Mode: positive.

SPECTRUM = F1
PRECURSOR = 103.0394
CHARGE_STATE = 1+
  103.0394 [100] (precursor)
  85.0289 [96] (C4H5O2+ loss of H2O)
  57.0343 [66] (C3H5O+ loss of CH2O2)
  88.0717 [14]
  75.0447 [10] (C3H7O2+ loss of CO)
  61.0293 [3]
  57.0704 [3]
  60.0451 [2]
  87.0683 [2]
  53.0617 [2]
Assignment: Likely formula C4H6O3 ([M+H]+, ion C4H7O3+). A better scan would help confirm this. Retention time: 1 s.
Structure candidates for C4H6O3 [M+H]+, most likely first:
  2-Oxobutyric acid, CCC(=O)C(=O)O, p=9%
  3-hydroxy-2-methoxyprop-2-enal, COC(C=O)=CO, p=7%
  Methyl pyruvate, COC(=O)C(C)=O, p=4%
  Acetoacetic acid, CC(=O)CC(=O)O, p=3%
  none of these, p=77%

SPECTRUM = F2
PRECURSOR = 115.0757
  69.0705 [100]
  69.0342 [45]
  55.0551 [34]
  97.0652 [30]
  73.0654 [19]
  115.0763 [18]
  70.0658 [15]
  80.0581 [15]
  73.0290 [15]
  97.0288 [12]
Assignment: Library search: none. No formula scored well. Losses from the precursor: H2O to 97.0652, CH2O2 to 69.0705, C2H6O to 69.0342, C2H4O2 to 55.0551. Small ions: 97.0652 C6H9O+, 73.0654 C4H9O+, 73.0290 C3H5O2+, 70.0658 C4H8N+, 69.0705 C5H9+, 69.0342 C4H5O+, 55.0551 C4H7+. Often a marker: 70.0658 (proline immonium); isomers are possible. Retention time: 7 s.

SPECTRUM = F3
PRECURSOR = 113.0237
  69.0341 [100] (C4H5O+ loss of CO2)
  113.0236 [43] (precursor)
  67.0549 [19]
  70.0293 [13]
  95.0860 [10]
  96.0084 [8]
  71.0498 [8]
  57.0342 [7] (C3H5O+ loss of C2O2)
  67.0185 [7] (C4H3O+ loss of CH2O2)
  95.0497 [5]
Assignment: Tentatively 3-Furoic acid, O=C(O)c1ccoc1 or a related isomer (C5H4O3, [M+H]+). Retention time: 11 s.
Structure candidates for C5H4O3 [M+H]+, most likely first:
  3-Furoic acid, O=C(O)c1ccoc1, p=44%
  5-hydroxypyran-2-one, O=c1ccc(O)co1, p=5%
  6-hydroxypyran-2-one, O=c1cccc(O)o1, p=3%
  none of these, p=48%

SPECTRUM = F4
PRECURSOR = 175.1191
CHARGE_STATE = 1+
  70.0658 [100] (C4H8N+ loss of C2H7N3O2)
  151.9376 [53]
  92.9004 [40]
  175.1194 [35] (precursor)
  60.0563 [31]
  112.0759 [30]
  116.0708 [29] (C5H10NO2+ loss of CH5N3)
  133.9269 [27]
  87.0445 [14] (C4H7O2+ loss of C2H8N4)
  130.0975 [10] (C5H12N3O+ loss of CH3NO)
Assignment: Likely Arginine, NC(N)=NCCCC(N)C(=O)O (C6H14N4O2, [M+H]+). Class: Carboxylic acids and derivatives. Retention time: 19 s.
Structure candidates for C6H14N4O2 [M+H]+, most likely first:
  Arginine, NC(N)=NCCCC(N)C(=O)O, p=86%
  none of these, p=14%

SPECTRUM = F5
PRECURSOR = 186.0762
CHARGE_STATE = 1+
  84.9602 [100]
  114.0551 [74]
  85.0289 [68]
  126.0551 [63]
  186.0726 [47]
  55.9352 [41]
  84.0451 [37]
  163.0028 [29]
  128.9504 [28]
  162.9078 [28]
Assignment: Ion formula C8H12NO4+; adduct and structure open. Retention time: 23 s.

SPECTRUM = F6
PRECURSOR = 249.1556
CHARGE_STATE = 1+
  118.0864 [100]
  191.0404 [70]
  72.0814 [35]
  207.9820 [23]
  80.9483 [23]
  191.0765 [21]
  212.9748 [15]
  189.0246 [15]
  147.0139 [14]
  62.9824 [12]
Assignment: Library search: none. No formula scored well. Small ions: 118.0864 C5H12NO2+, 72.0814 C4H10N+. Retention time: 24 s.

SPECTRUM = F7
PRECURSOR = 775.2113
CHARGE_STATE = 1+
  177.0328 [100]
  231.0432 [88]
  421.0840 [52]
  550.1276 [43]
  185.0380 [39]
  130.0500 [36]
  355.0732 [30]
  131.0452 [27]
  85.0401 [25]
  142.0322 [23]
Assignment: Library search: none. No formula scored well. Small ions: 130.0500 C5H8NO3+, 85.0401 C3H5N2O+. Retention time: 28 s.

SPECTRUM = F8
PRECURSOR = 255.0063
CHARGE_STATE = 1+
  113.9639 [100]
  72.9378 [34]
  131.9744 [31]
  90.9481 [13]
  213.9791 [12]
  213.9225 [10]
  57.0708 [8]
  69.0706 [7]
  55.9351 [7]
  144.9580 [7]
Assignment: Reads as iron adduct ion (FeC8H11N2O4+). Retention time: 34 s.

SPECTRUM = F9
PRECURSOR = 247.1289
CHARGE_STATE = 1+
  72.0814 [100] (C4H10N+ valine immonium)
  84.0449 [66] (C4H6NO+ loss of C6H13NO4)
  118.0865 [63] (C5H12NO2+ loss of C5H7NO3)
  247.1287 [27] (precursor)
  184.0969 [21] (C9H14NO3+ loss of CH5NO2)
  230.1022 [12] (C10H16NO5+ loss of NH3)
  130.0500 [12] (C5H8NO3+ loss of C5H11NO2)
  55.0550 [6] (C4H7+ loss of C6H12N2O5)
  156.1020 [5] (C8H14NO2+ loss of C2H5NO3)
  56.0502 [3]
Assignment: Likely gamma-glutamylvaline, CC(C)C(NC(=O)CCC(N)C(=O)O)C(=O)O (C10H18N2O5, [M+H]+). Class: Carboxylic acids and derivatives. Retention time: 37 s.
Structure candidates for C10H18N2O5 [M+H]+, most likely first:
  gamma-glutamylvaline, CC(C)C(NC(=O)CCC(N)C(=O)O)C(=O)O, p=71%
  2-amino-5-[[(1S)-1-carboxybutyl]amino]-5-oxopentanoic acid, CCCC(NC(=O)CCC(N)C(=O)O)C(=O)O, p=4%
  none of these, p=25%

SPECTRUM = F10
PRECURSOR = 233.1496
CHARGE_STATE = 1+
  116.0708 [100] (C5H10NO2+ loss of C5H11NO2)
  118.0865 [57] (C5H12NO2+ loss of C5H9NO2)
  233.1495 [21] (precursor)
  88.0761 [12] (C4H10NO+ loss of C6H11NO3)
  111.9687 [8]
  215.0889 [7]
  191.9345 [6]
  74.0606 [5] (C3H8NO+ loss of C7H13NO3)
  70.0657 [4] (C4H8N+ loss of C6H13NO4)
  186.9285 [4]
Assignment: Likely formula C10H20N2O4 ([M+H]+, ion C10H21N2O4+). Retention time: 39 s.
Structure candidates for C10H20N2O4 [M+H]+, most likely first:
  2-[bis(2-hydroxyethyl)amino]-1-morpholin-4-ylethanone, O=C(CN(CCO)CCO)N1CCOCC1, p=18%
  OCCN1CCOC1C1OCCN1CCO, p=5%
  none of these, p=77%

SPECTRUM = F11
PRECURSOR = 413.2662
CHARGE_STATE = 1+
  413.2659 [100] (precursor)
  301.1411 [13] (C16H22NaO4+ loss of C8H16)
  189.0157 [2] (C8H6NaO4+)
  90.8969 [1]
  365.6914 [1]
  288.9951 [1]
  69.0032 [1]
  90.8899 [1]
Assignment: Tentatively Dioctyl Phthalate, CCCCCCCCOC(=O)c1ccccc1C(=O)OCCCCCCCC or a related isomer (C24H38O4, [M+Na]+). Class: Benzene and substituted derivatives. Retention time: 46 s.
Structure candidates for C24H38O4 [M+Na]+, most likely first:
  Dioctyl Phthalate, CCCCCCCCOC(=O)c1ccccc1C(=O)OCCCCCCCC, p=55%
  Diisooctyl phthalate, CC(C)CCCCCOC(=O)c1ccccc1C(=O)OCCCCCC(C)C, p=12%
  CCCCCCC(C)OC(=O)c1ccccc1C(=O)OC(C)CCCCCC, p=4%
  none of these, p=29%

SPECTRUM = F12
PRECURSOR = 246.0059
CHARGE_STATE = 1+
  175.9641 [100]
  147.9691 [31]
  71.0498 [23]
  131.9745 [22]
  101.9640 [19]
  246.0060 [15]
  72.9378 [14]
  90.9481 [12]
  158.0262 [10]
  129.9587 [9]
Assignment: Likely inorganic or metal-containing ion. Retention time: 46 s.

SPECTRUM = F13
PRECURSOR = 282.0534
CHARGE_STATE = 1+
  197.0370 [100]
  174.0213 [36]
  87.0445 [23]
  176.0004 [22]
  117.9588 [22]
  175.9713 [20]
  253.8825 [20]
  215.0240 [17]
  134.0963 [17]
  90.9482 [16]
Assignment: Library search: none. No formula scored well. Small ions: 134.0963 C9H12N+, 87.0445 C4H7O2+. Retention time: 47 s.

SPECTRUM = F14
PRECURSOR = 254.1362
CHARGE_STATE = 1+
  195.0629 [100] (C8H12NaO4+ loss of C3H9N)
  87.0446 [75] (C4H7O2+ loss of C7H14NNaO2)
  55.9352 [29]
  231.0310 [21]
  254.1368 [17] (precursor)
  72.9379 [17]
  84.9603 [17]
  132.9690 [12]
  225.9150 [9]
  230.9107 [9]
Assignment: Tentative composition C11H21NNaO4+. Retention time: 61 s.

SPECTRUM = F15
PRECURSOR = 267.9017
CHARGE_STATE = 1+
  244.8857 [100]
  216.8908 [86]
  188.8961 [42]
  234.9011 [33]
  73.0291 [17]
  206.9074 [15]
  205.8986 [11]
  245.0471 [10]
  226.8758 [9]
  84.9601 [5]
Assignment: Likely inorganic or metal-containing ion. Retention time: 63 s.

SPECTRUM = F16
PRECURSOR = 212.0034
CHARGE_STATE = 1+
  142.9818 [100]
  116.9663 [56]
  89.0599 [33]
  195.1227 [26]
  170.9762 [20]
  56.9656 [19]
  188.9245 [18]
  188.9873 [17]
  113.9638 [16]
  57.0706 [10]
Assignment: Likely inorganic or metal-containing ion. Retention time: 146 s.

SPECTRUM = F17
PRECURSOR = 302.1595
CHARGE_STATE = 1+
  302.1595 [100] (precursor)
  79.0548 [61] (C6H7+)
  107.0859 [48] (C8H11+ loss of C6H13NO6)
  170.1175 [45] (C9H16NO2+ loss of C5H8O4)
  124.1122 [44]
  82.0656 [39]
  68.0501 [18]
  95.0859 [18] (C7H11+)
  81.0704 [14] (C6H9+)
  115.0392 [11] (C5H7O3+ loss of C9H17NO3)
Assignment: Tentative composition C14H24NO6+. This spectrum alone may not be enough to confirm it. Retention time: 156 s.

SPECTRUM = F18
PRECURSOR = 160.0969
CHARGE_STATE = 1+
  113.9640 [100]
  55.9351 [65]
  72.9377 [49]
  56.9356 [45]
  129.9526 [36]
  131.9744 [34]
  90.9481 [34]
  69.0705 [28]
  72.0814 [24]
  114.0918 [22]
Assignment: Likely formula C7H13NO3 ([M+H]+, ion C7H14NO3+). Some main peaks are unassigned, so the spectrum may be mixed. Retention time: 161 s.

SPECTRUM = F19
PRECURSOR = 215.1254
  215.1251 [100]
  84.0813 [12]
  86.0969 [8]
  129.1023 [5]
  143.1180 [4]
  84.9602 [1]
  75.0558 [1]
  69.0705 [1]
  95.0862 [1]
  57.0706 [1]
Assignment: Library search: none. No formula scored well. Small ions: 86.0969 C5H12N+, 84.0813 C5H10N+, 57.0706 C4H9+. Often a marker: 86.0969 (leucine or isoleucine immonium), 84.0813 (lysine or pipecolate immonium); isomers are possible. Retention time: 167 s.

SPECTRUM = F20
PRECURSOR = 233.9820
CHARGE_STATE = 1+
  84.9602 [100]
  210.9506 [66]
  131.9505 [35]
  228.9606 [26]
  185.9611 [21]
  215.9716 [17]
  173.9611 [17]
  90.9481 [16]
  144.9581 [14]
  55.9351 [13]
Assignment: Likely inorganic or metal-containing ion. Retention time: 169 s.

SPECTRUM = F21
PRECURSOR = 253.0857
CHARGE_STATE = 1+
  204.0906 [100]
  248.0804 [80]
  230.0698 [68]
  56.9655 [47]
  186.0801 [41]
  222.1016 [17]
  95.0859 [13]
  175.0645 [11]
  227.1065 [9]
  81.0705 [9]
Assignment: Reads as calcium adduct ion (CaC10H17N2O3+). Retention time: 190 s.

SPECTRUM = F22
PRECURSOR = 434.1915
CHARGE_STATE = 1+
  104.1073 [100] (C5H14NO+)
  375.1172 [57] (C14H25NaO8P+ loss of C3H9N)
  434.1901 [23] (precursor)
  86.0969 [23] (C5H12N+)
  146.9820 [13] (C2H5NaO4P+)
  251.1246 [9]
  109.1015 [7] (C8H13+)
  72.0814 [6] (C4H10N+)
  60.0815 [5] (C3H10N+)
  67.0549 [5] (C5H7+)
Assignment: A weak lead: LPC 9:1;O, C17H34NO8P, [M+Na]+. Retention time: 196 s.

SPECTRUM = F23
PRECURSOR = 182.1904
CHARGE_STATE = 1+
  182.1903 [100] (precursor)
  83.0860 [18] (C6H11+ loss of C6H13N)
  100.1124 [17] (C6H14N+ loss of C6H10)
  55.0550 [9] (C4H7+ loss of C8H17N)
  176.9806 [5]
  112.9670 [4]
  158.9721 [1]
  117.9457 [1]
  55.9460 [1]
  113.9640 [1]
Assignment: Tentative composition C12H24N+. This spectrum alone may not be enough to confirm it. Retention time: 209 s.

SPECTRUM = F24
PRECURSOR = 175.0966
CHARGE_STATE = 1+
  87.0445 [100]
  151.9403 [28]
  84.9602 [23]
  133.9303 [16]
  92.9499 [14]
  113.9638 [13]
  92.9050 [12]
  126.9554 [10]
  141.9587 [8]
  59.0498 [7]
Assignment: Likely formula C8H14O4 ([M+H]+, ion C8H15O4+). Some main peaks are unassigned, so the spectrum may be mixed. Retention time: 224 s.

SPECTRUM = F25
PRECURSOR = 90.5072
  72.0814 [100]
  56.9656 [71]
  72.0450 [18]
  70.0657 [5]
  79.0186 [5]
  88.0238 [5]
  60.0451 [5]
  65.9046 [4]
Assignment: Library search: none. No formula scored well. Retention time: 237 s.

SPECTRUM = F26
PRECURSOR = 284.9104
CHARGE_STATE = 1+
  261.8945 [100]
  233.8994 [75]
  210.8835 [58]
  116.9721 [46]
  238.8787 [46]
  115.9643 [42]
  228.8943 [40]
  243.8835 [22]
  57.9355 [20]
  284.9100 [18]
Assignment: Likely inorganic or metal-containing ion. Retention time: 254 s.

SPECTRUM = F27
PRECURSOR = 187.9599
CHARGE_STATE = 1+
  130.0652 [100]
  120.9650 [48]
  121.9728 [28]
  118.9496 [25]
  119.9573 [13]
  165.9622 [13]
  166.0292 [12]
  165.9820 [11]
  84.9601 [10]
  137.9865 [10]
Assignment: Likely inorganic or metal-containing ion. Retention time: 261 s.

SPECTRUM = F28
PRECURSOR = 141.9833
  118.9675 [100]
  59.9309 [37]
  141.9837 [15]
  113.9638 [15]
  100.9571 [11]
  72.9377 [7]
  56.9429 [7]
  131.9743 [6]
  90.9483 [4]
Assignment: Likely inorganic or metal-containing ion. Retention time: 272 s.

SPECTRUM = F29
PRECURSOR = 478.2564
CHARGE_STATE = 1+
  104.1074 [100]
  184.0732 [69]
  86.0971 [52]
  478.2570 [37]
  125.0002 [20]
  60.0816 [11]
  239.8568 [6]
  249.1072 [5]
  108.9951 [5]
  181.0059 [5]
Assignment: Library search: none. No formula scored well. Small ions: 104.1074 C5H14NO+, 86.0971 C5H12N+, 60.0816 C3H10N+. Often a marker: 104.1074 (choline); isomers are possible. Retention time: 275 s.

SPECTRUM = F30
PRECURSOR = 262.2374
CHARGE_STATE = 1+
  262.2374 [100] (precursor)
  214.2165 [36] (C13H28NO+ loss of CH4O2)
  88.0762 [24] (C4H10NO+ loss of C10H22O2)
  74.0606 [8] (C3H8NO+ loss of C11H24O2)
  56.0503 [7] (C3H6N+)
  122.0817 [6] (C4H12NO3+ loss of C10H20)
  57.0705 [5] (C4H9+)
  118.0864 [4] (C5H12NO2+ loss of C9H20O)
  58.0658 [4] (C3H8N+)
  72.0448 [2] (C3H6NO+ loss of C11H26O2)
Assignment: Tentatively N,N-bis(2-hydroxyethyl)decan-1-amine oxide, CCCCCCCCCC[N+]([O-])(CCO)CCO or a related isomer (C14H31NO3, [M+H]+). Retention time: 283 s.
Structure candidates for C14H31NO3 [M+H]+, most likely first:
  N,N-bis(2-hydroxyethyl)decan-1-amine oxide, CCCCCCCCCC[N+]([O-])(CCO)CCO, p=64%
  none of these, p=36%

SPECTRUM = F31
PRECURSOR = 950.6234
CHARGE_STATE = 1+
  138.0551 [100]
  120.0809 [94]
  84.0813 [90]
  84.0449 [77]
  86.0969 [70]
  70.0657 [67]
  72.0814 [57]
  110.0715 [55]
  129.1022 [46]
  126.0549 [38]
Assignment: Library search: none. No formula scored well. Small ions: 120.0809 C8H10N+, 110.0715 C5H8N3+, 86.0969 C5H12N+, 84.0813 C5H10N+, 84.0449 C4H6NO+, 72.0814 C4H10N+, 70.0657 C4H8N+. Often a marker: 120.0809 (phenylalanine immonium), 110.0715 (histidine immonium), 86.0969 (leucine or isoleucine immonium); isomers are possible. Retention time: 309 s.

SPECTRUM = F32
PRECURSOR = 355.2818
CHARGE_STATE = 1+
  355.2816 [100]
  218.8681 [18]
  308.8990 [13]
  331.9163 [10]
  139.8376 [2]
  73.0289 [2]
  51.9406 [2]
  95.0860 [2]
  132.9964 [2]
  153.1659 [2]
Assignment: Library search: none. No formula scored well. Small ions: 95.0860 C7H11+, 73.0289 C3H5O2+. Retention time: 319 s.

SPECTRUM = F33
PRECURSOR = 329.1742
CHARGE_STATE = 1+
  283.1686 [100]
  255.1743 [84] (C18H23O+ loss of C2H2O3)
  329.1720 [40] (precursor)
  185.0959 [36] (C13H13O+ loss of C7H12O3)
  237.1641 [32] (C18H21+ loss of C2H4O4)
  159.1169 [25] (C12H15+ loss of C8H10O4)
  265.1583 [24] (C19H21O+ loss of CH2O2 + H2O)
  69.0707 [23] (C5H9+)
  171.1173 [22] (C13H15+ loss of C7H10O4)
  157.1018 [21] (C12H13+ loss of C8H12O4)
Assignment: Ion formula C20H25O4+; adduct and structure open. Retention time: 320 s.

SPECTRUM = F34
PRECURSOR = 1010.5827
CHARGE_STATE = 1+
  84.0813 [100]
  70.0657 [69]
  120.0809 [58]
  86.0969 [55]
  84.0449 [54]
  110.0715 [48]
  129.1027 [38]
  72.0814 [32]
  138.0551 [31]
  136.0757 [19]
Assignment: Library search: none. No formula scored well. Small ions: 129.1027 C6H13N2O+, 120.0809 C8H10N+, 110.0715 C5H8N3+, 86.0969 C5H12N+, 84.0813 C5H10N+, 84.0449 C4H6NO+, 72.0814 C4H10N+, 70.0657 C4H8N+. Often a marker: 120.0809 (phenylalanine immonium), 110.0715 (histidine immonium), 86.0969 (leucine or isoleucine immonium); isomers are possible. Retention time: 324 s.

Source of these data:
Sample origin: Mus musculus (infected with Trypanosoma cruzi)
MS platform: Q Exactive
Study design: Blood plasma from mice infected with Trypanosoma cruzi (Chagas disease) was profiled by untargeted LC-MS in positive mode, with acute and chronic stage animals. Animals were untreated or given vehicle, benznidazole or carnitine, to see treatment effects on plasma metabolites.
Extract: methanol (100%)
Material: blood plasma
Health: chronic Chagas disease
Method: polar C18, positive mode, Q Exactive
Latitude and longitude as deposited: 35.19 N, 97.44 W
Treatment: benznidazole
Study: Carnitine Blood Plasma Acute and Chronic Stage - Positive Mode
